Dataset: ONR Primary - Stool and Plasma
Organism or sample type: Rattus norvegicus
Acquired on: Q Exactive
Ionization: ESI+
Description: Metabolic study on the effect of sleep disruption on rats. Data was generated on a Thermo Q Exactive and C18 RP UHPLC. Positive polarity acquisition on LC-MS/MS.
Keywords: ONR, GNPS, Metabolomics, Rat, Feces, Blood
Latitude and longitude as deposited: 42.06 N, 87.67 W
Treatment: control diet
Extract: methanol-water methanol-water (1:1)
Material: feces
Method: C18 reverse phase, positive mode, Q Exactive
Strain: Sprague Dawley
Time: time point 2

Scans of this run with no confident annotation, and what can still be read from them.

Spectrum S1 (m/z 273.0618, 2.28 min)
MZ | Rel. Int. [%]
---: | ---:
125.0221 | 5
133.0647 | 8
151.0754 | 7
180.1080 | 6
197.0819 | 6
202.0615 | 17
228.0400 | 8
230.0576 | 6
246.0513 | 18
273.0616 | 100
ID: Ion C12H9N4O4+, likely [M+H]+ of C12H8N4O4; structure open. Estimated probability 0.77.
Structure candidates for C12H8N4O4 [M+H]+, most likely first: 7-methyl-2,4-dioxo-1H-benzo[g]pteridine-8-carboxylic acid, Cc1cc2nc3c(=O)[nH]c(=O)[nH]c3nc2cc1C(=O)O 0.22 | 8-methyl-2,4-dioxo-1H-benzo[g]pteridine-7-carboxylic acid, Cc1cc2nc3[nH]c(=O)[nH]c(=O)c3nc2cc1C(=O)O 0.06 | 8-(1,3-benzodioxol-5-yl)-3,7-dihydropurine-2,6-dione, O=c1[nH]c(=O)c2[nH]c(-c3ccc4c(c3)OCO4)nc2[nH]1 0.04 | something else 0.68
Peak assignments: m/z 125.0221 C4H3N3O2+• | m/z 133.0647 C9H9O+ (C3N4O3 lost) | m/z 202.0615 C10H8N3O2+ (C2HNO2 lost) | m/z 228.0400 C11H6N3O3+ (CH3NO lost) | m/z 246.0513 C11H8N3O4+ (HCN lost) | m/z 273.0616 precursor

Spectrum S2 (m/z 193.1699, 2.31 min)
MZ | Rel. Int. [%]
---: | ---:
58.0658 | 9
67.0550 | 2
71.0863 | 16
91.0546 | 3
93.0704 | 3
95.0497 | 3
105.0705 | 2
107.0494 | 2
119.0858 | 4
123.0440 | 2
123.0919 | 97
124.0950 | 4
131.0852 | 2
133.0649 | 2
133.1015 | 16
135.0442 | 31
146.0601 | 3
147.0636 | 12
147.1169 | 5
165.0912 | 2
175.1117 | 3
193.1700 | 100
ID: Ion formula probably C12H21N2+. Estimated probability 0.88.
Peak assignments: m/z 58.0658 C3H8N+ (C9H13N lost) | m/z 71.0863 C5H11+ (C7H10N2 lost) | m/z 123.0919 C7H11N2+ (C5H10 lost) | m/z 133.1015 C10H13+ (C2H8N2 lost) | m/z 147.1169 C11H15+ (CH6N2 lost) | m/z 193.1700 precursor

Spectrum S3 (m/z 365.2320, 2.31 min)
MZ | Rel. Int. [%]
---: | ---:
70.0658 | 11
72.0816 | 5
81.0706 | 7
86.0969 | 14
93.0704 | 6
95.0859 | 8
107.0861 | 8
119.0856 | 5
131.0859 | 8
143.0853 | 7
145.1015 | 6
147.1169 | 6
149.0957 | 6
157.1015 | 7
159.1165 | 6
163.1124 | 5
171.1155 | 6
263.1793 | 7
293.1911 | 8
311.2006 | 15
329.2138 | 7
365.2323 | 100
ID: Neutral losses: 3 H2O to 311.2006. By mass alone: 163.1124 C11H15O+, 157.1015 C12H13+, 147.1169 C11H15+, 145.1015 C11H13+, 131.0859 C10H11+, 119.0856 C9H11+, 107.0861 C8H11+, 95.0859 C7H11+, 93.0704 C7H9+, 86.0969 C5H12N+, 81.0706 C6H9+, 70.0658 C4H8N+. Possible markers: 86.0969 (leucine or isoleucine immonium), 70.0658 (proline immonium). Formula: undetermined. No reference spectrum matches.

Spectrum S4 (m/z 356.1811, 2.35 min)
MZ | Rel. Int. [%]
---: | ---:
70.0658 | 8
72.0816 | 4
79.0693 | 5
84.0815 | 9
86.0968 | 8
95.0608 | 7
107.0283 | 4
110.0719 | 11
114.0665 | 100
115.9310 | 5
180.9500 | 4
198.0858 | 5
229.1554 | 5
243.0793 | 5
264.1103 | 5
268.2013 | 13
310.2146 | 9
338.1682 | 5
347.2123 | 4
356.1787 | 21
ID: Tentative formulas, best first: C16H26N3O6+ (score 0.75, explains 48%). Top candidate: [M+H]+ of C16H25N3O6. If C16H26N3O6+: peaks explained: 229.1554 C11H21N2O3+, 114.0665 C4H8N3O+, 110.0719 C5H8N3+, 95.0608 C5H7N2+, 86.0968 C5H12N+, 84.0815 C5H10N+, 72.0816 C4H10N+, 70.0658 C4H8N+. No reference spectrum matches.

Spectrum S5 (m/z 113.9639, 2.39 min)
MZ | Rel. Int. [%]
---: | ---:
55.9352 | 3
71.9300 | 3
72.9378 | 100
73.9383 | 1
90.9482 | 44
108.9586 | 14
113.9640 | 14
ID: Probably not a sample metabolite as such: iron adduct ion, FeC2H4NO+. Estimated probability 0.97.

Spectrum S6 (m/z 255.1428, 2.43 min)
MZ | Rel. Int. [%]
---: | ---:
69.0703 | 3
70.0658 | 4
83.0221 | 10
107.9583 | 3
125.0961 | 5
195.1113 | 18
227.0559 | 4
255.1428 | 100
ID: By mass alone: 125.0961 C8H13O+, 70.0658 C4H8N+, 69.0703 C5H9+. Possible markers: 70.0658 (proline immonium). Formula: undetermined. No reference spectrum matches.

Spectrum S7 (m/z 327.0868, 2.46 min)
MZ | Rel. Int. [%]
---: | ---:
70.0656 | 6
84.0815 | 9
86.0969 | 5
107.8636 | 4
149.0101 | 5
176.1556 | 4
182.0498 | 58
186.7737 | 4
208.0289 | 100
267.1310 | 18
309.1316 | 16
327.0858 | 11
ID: [M+H]+ of C11H14N6O4S; best candidate, uncertain: CSc1nc(NC(=O)NC(C(=O)O)C(C)O)c2[nH]cnc2n1. Estimated probability 0.54.
Structure candidates for C11H14N6O4S [M+H]+, most likely first: CSc1nc(NC(=O)NC(C(=O)O)C(C)O)c2[nH]cnc2n1 0.54 | something else 0.46
Peak assignments: m/z 70.0656 C4H8N+ | m/z 84.0815 C5H10N+ | m/z 86.0969 C5H12N+ | m/z 182.0498 C6H8N5S+ (C5H7NO4 lost) | m/z 208.0289 C7H6N5OS+ (C4H9NO3 lost) | m/z 327.0858 precursor

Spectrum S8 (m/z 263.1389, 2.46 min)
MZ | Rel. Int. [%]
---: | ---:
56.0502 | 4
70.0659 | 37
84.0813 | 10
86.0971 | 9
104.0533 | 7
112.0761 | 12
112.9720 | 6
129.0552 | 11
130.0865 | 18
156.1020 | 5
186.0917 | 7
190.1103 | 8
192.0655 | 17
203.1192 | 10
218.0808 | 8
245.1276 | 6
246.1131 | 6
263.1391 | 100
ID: Ion C14H19N2O3+, likely [M+H]+ of C14H18N2O3; structure open. Estimated probability 0.71.
Structure candidates for C14H18N2O3 [M+H]+, most likely first: Prolylyphenylalanine, O=C(O)C(Cc1ccccc1)NC(=O)C1CCCN1 0.15 | something else 0.85
Peak assignments: m/z 56.0502 C3H6N+ | m/z 70.0659 C4H8N+ (C10H11NO3 lost) | m/z 84.0813 C5H10N+ (C9H9NO3 lost) | m/z 86.0971 C5H12N+ (C9H7NO3 lost) | m/z 112.0761 C6H10NO+ (C8H9NO2 lost) | m/z 129.0552 C6H9O3+ (C8H10N2 lost) | m/z 130.0865 C6H12NO2+ (C8H7NO lost) | m/z 156.1020 C8H14NO2+ (C6H5NO lost) | m/z 186.0917 C12H12NO+ (C2H7NO2 lost) | m/z 190.1103 C11H14N2O+• | m/z 192.0655 C10H10NO3+ (C4H9N lost) | m/z 203.1192 C12H15N2O+ (C2H4O2 lost) | m/z 218.0808 C12H12NO3+ (C2H7N lost) | m/z 246.1131 C14H16NO3+ (NH3 lost) | m/z 263.1391 precursor
